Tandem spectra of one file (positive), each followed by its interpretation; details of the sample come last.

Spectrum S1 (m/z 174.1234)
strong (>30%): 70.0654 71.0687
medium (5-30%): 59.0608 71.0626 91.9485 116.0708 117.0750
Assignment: Tentatively NIO, CC(=N)NCCCC(N)C(=O)O or a related isomer (C7H15N3O2, [M+H]+). Likely class: Carboxylic acids and derivatives. Confidence 0.54. It comes off at 15.8 min. Energy setting: 53.
Candidates for C7H15N3O2 [M+H]+, with the chance of each: NIO, CC(=N)NCCCC(N)C(=O)O, p=0.38 | other, p=0.62
Assigned peaks: 116.0708 C5H10NO2+ (loss of C2H6N2) | 70.0654 C4H8N+ (loss of C3H8N2O2) | 59.0608 C2H7N2+ (loss of C5H9NO2)

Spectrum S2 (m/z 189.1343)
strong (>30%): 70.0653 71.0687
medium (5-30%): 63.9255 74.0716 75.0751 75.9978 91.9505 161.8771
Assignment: Likely formula C7H16N4O2 ([M+H]+, ion C7H17N4O2+). Much of the strong signal is not assigned to this ion. It comes off at 15.8 min. Energy setting: 53.

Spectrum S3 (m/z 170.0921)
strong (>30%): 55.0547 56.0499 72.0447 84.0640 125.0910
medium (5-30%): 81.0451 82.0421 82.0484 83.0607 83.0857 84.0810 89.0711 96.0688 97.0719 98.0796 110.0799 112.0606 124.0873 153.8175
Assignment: Likely formula C7H11N3O2 ([M+H]+, ion C7H12N3O2+). Confidence 0.79. It comes off at 15.8 min. Energy setting: 53.
Candidates, with the chance of each: 1-Methyl-L-histidine, Cn1cnc(CC(N)C(=O)O)c1 as [M+H]+, p=0.38 | 3-methylhistidine, C[n+]1c[nH]cc1CC(N)C(=O)O as [M+H]+, p=0.07 | N-Methylhistidine, CNC(Cc1cnc[nH]1)C(=O)O as [M+H]+, p=0.03 | other, p=0.52
Assigned peaks: 124.0873 C6H10N3+ (loss of CH2O2) | 89.0711 C3H9N2O+ (loss of C4H3NO) | 84.0810 C5H10N+ (loss of C2H2N2O2) | 83.0857 C6H11+ (loss of CHN3O2) | 83.0607 C4H7N2+ (loss of C3H5NO2) | 81.0451 C4H5N2+ (loss of C3H7NO2) | 72.0447 C3H6NO+ (loss of C4H6N2O) | 56.0499 C3H6N+ (loss of C4H6N2O2) | 55.0547 C4H7+ (loss of C3H5N3O2)

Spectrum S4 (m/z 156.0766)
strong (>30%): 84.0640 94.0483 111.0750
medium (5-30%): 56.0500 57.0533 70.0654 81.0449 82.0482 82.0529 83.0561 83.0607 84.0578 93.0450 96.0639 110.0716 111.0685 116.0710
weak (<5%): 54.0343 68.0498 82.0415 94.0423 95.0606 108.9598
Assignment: Composition C6H10N3O2+; not identified further. Much of the strong signal is not assigned to this ion. It comes off at 16.0 min. Energy setting: 53.

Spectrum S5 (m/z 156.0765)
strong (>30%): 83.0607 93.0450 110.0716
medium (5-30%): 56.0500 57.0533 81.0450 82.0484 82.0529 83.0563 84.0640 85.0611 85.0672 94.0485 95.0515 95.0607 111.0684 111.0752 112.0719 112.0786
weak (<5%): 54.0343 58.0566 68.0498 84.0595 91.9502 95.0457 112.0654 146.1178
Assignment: [M+H]+ of C6H9N3O2, probably histidine, NC(Cc1c[nH]cn1)C(=O)O. Confidence 0.83. It comes off at 16.1 min. Energy setting: 53.
Candidates for C6H9N3O2 [M+H]+, with the chance of each: histidine, NC(Cc1c[nH]cn1)C(=O)O, p=0.83 | [2-amino-2-(1H-imidazol-5-yl)ethyl] formate, NC(COC=O)c1cnc[nH]1, p=0.08 | other, p=0.09
Assigned peaks: 110.0716 C5H8N3+ histidine immonium | 95.0607 C5H7N2+ (loss of CH3NO2) | 93.0450 C5H5N2+ (loss of CH5NO2) | 83.0607 C4H7N2+ (loss of C2H3NO2) | 81.0450 C4H5N2+ (loss of C2H5NO2) | 68.0498 C4H6N+ (loss of C2H4N2O2) | 56.0500 C3H6N+ (loss of C3H4N2O2)

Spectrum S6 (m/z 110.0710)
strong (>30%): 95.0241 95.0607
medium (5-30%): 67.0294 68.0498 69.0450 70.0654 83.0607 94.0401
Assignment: Composition C5H8N3+; not identified further. May be an in-source fragment. It comes off at 16.2 min. Energy setting: 53.

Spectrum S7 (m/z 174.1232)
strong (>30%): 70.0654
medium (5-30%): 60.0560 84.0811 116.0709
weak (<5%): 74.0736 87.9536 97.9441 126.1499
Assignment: Tentatively NIO, CC(=N)NCCCC(N)C(=O)O (C7H15N3O2, [M+H]+). Confidence 0.59. It comes off at 16.2 min. Energy setting: 53.
Candidates for C7H15N3O2 [M+H]+, with the chance of each: NIO, CC(=N)NCCCC(N)C(=O)O, p=0.59 | 5-amino-2-(2-aminoethylideneamino)pentanoic acid, NCC=NC(CCCN)C(=O)O, p=0.03 | other, p=0.38
Assigned peaks: 116.0709 C5H10NO2+ (loss of C2H6N2) | 84.0811 C5H10N+ (loss of C2H6N2O2) | 70.0654 C4H8N+ (loss of C3H8N2O2)

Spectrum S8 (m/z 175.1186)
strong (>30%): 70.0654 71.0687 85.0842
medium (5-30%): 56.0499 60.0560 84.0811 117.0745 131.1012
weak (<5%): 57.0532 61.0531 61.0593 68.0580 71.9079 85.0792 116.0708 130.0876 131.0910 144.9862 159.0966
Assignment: Composition C6H15N4O2+; not identified further. Much of the strong signal is not assigned to this ion. It comes off at 16.4 min. Energy setting: 53.

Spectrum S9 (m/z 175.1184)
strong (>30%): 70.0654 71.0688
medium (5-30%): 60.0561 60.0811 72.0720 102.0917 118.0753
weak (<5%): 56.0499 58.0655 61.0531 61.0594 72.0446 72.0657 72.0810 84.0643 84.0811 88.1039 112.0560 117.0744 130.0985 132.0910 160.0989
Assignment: Tentatively Arginine, NC(N)=NCCCC(N)C(=O)O (C6H14N4O2, [M+H]+). Likely class: Carboxylic acids and derivatives. Confidence 0.55. It comes off at 16.5 min. Energy setting: 53.
Candidates for C6H14N4O2 [M+H]+, with the chance of each: Arginine, NC(N)=NCCCC(N)C(=O)O, p=0.55 | other, p=0.45
Assigned peaks: 102.0917 C5H12NO+ (loss of CH3N3O) | 70.0654 C4H8N+ (loss of C2H7N3O2) | 60.0811 C3H10N+ (loss of C3H5N3O2)

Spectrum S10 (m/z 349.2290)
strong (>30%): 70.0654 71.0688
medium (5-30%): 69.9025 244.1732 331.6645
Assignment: Composition C12H29N8O4+; not identified further. Another ion of the same compound would help confirm this. It comes off at 16.5 min. Energy setting: 53.

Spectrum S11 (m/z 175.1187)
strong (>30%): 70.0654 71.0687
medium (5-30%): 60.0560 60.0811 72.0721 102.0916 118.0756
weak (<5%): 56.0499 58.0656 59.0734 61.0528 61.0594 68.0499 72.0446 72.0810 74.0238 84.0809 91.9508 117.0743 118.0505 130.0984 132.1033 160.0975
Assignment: Tentatively Arginine, NC(N)=NCCCC(N)C(=O)O (C6H14N4O2, [M+H]+). Likely class: Carboxylic acids and derivatives. Confidence 0.54. It comes off at 16.5 min. Energy setting: 53.
Candidates for C6H14N4O2 [M+H]+, with the chance of each: Arginine, NC(N)=NCCCC(N)C(=O)O, p=0.54 | other, p=0.46
Assigned peaks: 102.0916 C5H12NO+ (loss of CH3N3O) | 70.0654 C4H8N+ (loss of C2H7N3O2) | 60.0811 C3H10N+ (loss of C3H5N3O2) | 58.0656 C3H8N+ (loss of C3H7N3O2)

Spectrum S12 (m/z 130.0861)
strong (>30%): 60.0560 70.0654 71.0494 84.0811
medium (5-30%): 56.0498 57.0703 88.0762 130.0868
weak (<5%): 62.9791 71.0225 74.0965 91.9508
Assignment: Likely formula C6H11NO2 ([M+H]+, ion C6H12NO2+). Confidence 0.84. The spectrum may be mixed. It comes off at 16.6 min. Energy setting: 53.
Candidates for C6H11NO2 [M+H]+, with the chance of each: 4-Acetamidobutanal, CC(=O)NCCCC=O, p=0.14 | Pipecolic acid, O=C(O)C1CCCCN1, p=0.04 | other, p=0.82
Assigned peaks: 130.0868 precursor | 88.0762 C4H10NO+ (loss of C2H2O) | 84.0811 C5H10N+ (loss of CH2O2) | 71.0494 C4H7O+ (loss of C2H5NO) | 70.0654 C4H8N+ (loss of C2H4O2) | 57.0703 C4H9+ (loss of C2H3NO2) | 56.0498 C3H6N+ (loss of C3H6O2)

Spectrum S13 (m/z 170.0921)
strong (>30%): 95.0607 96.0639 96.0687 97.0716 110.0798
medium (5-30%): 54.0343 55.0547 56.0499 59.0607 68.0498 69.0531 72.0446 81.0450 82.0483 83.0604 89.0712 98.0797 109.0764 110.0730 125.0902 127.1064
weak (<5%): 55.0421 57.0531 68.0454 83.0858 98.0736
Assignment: Likely formula C7H11N3O2 ([M+H]+, ion C7H12N3O2+). Much of the strong signal is not assigned to this ion. It comes off at 16.6 min. Energy setting: 53.

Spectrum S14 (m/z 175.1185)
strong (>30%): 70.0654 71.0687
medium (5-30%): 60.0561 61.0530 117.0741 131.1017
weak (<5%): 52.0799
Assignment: Composition C6H15N4O2+; not identified further. Much of the strong signal is not assigned to this ion. It comes off at 16.7 min. Energy setting: 53.

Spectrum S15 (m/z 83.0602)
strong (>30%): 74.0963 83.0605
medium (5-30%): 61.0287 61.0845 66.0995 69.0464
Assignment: Ion formula probably C4H7N2+. It comes off at 16.8 min. Energy setting: 53.

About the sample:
Source: Rattus norvegicus
Instrument: Thermo Q Exactive Orbitrap
Study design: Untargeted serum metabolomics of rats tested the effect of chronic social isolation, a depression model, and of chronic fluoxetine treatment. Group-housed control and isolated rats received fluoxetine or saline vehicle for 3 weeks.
Material: serum
Treatment: vehicle (saline)
Health: control (group housed)
Time: 3 weeks treatment
Sample: group: Control
Title: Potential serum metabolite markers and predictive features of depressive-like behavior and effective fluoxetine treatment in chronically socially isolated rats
